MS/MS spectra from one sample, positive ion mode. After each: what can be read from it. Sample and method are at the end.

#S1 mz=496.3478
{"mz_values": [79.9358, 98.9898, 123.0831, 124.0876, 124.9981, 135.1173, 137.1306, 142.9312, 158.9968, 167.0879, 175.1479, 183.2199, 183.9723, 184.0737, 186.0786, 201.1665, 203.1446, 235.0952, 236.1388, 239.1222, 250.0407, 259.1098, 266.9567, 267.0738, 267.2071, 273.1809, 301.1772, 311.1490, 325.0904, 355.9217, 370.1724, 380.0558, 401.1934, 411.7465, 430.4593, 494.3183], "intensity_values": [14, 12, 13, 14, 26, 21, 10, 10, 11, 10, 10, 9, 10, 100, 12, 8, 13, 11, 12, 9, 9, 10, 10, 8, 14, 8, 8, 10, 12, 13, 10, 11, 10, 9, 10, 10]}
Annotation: Ion formula probably C24H51NO7P+. A better scan would help confirm this. (p = 0.73). Elutes at 385 s.
Peaks: 301.1772 = C12H30O6P+; 267.2071 = C13H32O3P+; 236.1388 = C10H23NO3P+; 235.0952 = C13H15O4+; 203.1446 = C14H19O+; 175.1479 = C13H19+; 137.1306 = C10H17+; 135.1173 = C10H15+; 124.9981 = C2H6O4P+

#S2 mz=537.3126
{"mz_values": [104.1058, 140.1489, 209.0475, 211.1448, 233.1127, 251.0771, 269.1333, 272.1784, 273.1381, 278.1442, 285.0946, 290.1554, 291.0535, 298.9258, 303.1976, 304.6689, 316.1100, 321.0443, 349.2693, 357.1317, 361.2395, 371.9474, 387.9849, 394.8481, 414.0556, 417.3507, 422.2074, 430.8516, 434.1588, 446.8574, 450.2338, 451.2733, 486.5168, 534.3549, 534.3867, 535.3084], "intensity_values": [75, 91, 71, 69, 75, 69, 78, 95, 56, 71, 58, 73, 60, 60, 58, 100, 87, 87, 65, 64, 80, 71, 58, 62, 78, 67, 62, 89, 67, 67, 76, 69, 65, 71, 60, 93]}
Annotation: Ion formula probably C24H52NaO7P2+. Another ion of the same compound would help confirm this. Elutes at 390 s.

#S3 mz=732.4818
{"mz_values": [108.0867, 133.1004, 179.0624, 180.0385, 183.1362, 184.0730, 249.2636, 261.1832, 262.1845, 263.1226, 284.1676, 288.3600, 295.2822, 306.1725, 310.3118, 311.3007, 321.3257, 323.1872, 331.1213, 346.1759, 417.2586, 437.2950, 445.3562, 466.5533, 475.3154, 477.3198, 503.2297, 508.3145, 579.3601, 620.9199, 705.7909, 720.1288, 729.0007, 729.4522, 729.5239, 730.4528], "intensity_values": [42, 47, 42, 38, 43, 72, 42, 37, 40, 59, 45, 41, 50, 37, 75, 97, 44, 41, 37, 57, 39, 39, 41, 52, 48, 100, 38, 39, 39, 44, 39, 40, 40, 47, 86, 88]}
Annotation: A weak lead: PS 32:2, C38H70NO10P, [M+H]+. Elutes at 550 s.

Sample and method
Organisms in the study include: Acropora, Porites
MS platform: maXis
Extract: 70% methanol
Transect sample: A
Setting: Vostok island
Material: coral or algae tissue disc
Method: maXis qTOF positive mode
Title: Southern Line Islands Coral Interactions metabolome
